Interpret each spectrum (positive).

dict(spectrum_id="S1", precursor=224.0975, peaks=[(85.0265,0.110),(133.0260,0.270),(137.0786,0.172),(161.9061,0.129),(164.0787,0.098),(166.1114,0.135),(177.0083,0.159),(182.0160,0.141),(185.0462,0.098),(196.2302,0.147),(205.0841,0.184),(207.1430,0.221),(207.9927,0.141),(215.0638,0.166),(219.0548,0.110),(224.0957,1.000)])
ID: Ion formula probably C10H16NaO4+. What was isolated is the M+1 isotope of that ion. Observed at 86 s.

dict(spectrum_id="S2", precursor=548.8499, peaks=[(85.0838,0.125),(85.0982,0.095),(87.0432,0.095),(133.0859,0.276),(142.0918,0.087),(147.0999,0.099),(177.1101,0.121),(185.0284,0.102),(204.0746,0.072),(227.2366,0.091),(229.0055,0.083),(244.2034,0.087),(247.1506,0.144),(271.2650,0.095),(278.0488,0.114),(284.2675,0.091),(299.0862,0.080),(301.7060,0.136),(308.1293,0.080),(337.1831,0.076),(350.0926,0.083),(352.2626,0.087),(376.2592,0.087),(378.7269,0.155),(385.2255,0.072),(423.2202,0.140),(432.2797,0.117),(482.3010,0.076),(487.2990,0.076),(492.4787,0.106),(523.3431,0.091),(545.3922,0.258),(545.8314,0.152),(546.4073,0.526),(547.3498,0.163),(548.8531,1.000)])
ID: Small ions: 133.0859 C6H13O3+, 87.0432 C4H7O2+. Commonly read as 133.0859 (polyethylene glycol unit), though other structures fit. Observed at 407 s.

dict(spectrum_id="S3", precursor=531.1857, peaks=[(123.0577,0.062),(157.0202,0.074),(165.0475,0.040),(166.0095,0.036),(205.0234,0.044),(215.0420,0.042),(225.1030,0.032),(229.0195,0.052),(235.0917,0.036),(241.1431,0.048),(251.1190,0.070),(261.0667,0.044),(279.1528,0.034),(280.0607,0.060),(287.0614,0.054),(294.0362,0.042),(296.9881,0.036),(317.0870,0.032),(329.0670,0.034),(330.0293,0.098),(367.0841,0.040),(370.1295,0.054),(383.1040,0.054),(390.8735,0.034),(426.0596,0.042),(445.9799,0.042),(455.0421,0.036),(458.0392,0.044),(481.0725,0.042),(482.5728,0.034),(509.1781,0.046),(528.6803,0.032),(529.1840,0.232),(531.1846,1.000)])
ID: Ion formula probably C25H32NaO11+. This ion alone may not settle the call. Observed at 123 s.

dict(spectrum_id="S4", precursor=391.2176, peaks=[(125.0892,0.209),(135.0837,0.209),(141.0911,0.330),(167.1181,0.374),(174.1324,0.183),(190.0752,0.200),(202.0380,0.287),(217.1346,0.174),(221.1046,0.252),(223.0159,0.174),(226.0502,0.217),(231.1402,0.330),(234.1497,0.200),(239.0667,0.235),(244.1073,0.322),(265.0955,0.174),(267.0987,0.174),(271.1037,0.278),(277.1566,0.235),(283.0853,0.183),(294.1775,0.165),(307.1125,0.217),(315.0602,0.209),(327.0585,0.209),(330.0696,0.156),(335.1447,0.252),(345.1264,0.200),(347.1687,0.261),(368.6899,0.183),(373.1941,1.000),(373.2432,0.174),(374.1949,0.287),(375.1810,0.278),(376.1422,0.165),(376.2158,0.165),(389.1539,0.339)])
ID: Small ions: 167.1181 C9H15N2O+, 141.0911 C8H13O2+. Observed at 211 s.

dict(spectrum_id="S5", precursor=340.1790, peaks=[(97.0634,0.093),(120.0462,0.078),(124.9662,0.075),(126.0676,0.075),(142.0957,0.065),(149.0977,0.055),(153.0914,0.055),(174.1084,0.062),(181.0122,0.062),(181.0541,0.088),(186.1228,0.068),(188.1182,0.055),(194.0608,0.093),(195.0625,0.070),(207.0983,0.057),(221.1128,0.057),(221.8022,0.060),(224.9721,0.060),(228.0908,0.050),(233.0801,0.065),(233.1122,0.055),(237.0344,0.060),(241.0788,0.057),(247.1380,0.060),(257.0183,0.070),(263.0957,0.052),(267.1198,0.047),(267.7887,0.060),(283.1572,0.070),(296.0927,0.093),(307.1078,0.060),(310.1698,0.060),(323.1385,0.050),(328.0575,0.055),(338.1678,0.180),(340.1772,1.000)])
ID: Small ions: 153.0914 C9H13O2+. Observed at 172 s.
